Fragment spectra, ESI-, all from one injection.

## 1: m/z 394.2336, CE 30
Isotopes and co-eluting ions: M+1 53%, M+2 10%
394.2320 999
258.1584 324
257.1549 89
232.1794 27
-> The ion is C22H33O6-. The selected precursor is its M+1 isotope peak. tR 1.1 min.

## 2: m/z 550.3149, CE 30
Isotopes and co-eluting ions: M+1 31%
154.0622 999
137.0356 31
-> Best ion formula, uncertain: C26H49NO9P-. This ion alone may not settle the call. tR 1.1 min.

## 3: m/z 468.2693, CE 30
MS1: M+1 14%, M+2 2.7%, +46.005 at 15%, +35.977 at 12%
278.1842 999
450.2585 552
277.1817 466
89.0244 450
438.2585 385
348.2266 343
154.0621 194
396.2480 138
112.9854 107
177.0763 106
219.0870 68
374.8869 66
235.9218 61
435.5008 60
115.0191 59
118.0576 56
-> Best ion formula, uncertain: C25H39O8-. The selected precursor is its M+1 isotope peak. tR 1.1 min.

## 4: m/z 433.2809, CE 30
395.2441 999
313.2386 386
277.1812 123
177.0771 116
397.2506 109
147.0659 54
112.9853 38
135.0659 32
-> Best ion formula, uncertain: C22H41O8-. The spectrum may be mixed. tR 1.1 min.

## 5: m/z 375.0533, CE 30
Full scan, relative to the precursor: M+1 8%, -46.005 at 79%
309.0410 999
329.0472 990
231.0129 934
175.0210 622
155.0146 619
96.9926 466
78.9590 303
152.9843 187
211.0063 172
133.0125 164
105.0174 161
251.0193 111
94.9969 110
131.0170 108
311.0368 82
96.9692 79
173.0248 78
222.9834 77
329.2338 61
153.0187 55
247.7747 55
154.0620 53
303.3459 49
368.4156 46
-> Neutral losses: CH2O2 to 329.0472. Formula: undetermined. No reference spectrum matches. tR 1.1 min.

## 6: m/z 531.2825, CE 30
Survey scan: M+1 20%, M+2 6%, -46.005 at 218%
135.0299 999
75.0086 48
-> Best ion formula, uncertain: C26H43O11-. This ion alone may not settle the call. (p = 0.60). tR 1.1 min.
Assigned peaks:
  135.0299 C4H7O5-
  75.0086 C2H3O3-

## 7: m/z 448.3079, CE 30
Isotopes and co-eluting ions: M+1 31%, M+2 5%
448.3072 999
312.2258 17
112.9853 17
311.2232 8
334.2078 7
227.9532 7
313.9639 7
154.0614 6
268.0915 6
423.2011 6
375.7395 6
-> Best ion formula, uncertain: C26H42NO5-. This scan alone may not settle the call. tR 1.2 min.

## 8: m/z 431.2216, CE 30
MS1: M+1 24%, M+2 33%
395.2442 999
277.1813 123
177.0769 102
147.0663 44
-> [M+Cl]- of C22H36O6; best candidate, uncertain: CC(C)(C)c1cc(CCC(=O)OCC(CO)(CO)CO)cc(C(C)(C)C)c1O. (p = 0.51). tR 1.1 min.
Structure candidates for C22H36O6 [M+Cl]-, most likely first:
  CC(C)(C)c1cc(CCC(=O)OCC(CO)(CO)CO)cc(C(C)(C)C)c1O, p=0.51
  CC(C)(C)c1cc(CCC(=O)C(O)C(CO)(CO)CO)cc(C(C)(C)C)c1O, p=0.04
  CCCCc1cc(CCC(=O)OCC(CO)(CO)CO)cc(CCCC)c1O, p=0.03
  something else, p=0.42
Assigned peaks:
  395.2442 C22H35O6- loss of HCl
  277.1813 C17H25O3-
  177.0769 C7H13O5-
  147.0663 C6H11O4-

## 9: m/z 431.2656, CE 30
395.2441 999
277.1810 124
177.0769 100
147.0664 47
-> Best ion formula, uncertain: C22H39O8-. (p = 0.68) The spectrum may be mixed. tR 1.1 min.
Assigned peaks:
  395.2441 C22H35O6- loss of 2 H2O
  177.0769 C7H13O5-
  147.0664 C6H11O4-

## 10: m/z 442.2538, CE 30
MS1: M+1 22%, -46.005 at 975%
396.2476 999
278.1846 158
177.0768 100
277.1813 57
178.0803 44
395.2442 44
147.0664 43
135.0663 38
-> The ion is C23H37O8-. The selected precursor is its M+1 isotope peak. tR 1.1 min.

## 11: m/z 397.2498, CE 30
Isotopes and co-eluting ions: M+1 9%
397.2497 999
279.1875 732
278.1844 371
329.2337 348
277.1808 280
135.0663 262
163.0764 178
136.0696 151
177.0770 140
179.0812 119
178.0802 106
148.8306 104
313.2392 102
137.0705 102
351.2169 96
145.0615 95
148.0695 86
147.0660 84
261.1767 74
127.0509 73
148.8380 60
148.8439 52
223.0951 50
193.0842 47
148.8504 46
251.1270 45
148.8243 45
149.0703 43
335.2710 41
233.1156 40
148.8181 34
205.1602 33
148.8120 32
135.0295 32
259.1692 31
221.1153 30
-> Formula: undetermined. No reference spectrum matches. tR 1.1 min.

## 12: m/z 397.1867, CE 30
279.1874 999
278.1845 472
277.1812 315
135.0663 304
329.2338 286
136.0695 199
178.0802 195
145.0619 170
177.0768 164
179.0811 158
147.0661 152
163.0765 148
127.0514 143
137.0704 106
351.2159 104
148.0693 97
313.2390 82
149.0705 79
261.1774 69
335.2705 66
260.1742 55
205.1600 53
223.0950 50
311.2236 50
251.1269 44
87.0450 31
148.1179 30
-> Best ion formula, uncertain: C18H28F3O6-. This ion alone may not settle the call. The spectrum may be mixed. tR 1.1 min.

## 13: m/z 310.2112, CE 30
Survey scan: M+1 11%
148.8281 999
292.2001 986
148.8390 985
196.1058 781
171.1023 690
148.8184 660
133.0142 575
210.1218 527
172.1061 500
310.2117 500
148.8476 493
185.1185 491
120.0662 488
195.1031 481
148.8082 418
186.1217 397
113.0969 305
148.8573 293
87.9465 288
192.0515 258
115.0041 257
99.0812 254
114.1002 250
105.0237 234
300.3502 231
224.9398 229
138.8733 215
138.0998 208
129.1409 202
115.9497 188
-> The ion is C18H29O4-. The selected precursor is its M+1 isotope peak. tR 1.1 min.

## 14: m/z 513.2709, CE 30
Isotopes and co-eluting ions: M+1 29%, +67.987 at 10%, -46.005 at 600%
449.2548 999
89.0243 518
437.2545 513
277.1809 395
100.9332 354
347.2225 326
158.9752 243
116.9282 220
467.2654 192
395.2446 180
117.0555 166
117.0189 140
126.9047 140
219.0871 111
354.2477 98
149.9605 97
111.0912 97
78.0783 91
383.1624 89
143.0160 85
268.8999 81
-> Best ion formula, uncertain: C26H41O10-. (p = 0.70). tR 1.2 min.
Assigned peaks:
  467.2654 C25H39O8- loss of CH2O2
  449.2548 C25H37O7- loss of CH2O2 + H2O
  437.2545 C24H37O7- loss of C2H4O3
  395.2446 C22H35O6-
  347.2225 C21H31O4-
  277.1809 C17H25O3-
  219.0871 C9H15O6-
  117.0555 C5H9O3-
  117.0189 C4H5O4-
  89.0243 C3H5O3-

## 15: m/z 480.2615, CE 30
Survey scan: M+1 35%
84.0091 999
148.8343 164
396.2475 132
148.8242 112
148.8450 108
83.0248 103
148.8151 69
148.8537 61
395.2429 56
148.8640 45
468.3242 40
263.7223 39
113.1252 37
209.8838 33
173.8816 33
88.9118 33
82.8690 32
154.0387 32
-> Formula: undetermined. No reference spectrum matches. tR 1.1 min.

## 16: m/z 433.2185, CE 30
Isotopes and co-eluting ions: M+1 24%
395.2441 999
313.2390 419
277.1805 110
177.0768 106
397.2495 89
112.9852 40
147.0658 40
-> Best ion formula, uncertain: C22H34NaO7-. This ion alone may not settle the call. Some main peaks are unassigned, so the spectrum may be mixed. tR 1.1 min.

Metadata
Species: Helicoverpa armigera
Instrument: Thermo Fusion Tribrid Orbitrap
Run details: material: whole larvae; treatment: artificial diet with rCanPI-7 protease inhibitor; method: negative mode; medium: artificial diet; time: mid response (12-24 h); chromatography: Reversed phase; ACQUITY UPLC HSS T3 (100 x 2.1mm,1.8um)
Project: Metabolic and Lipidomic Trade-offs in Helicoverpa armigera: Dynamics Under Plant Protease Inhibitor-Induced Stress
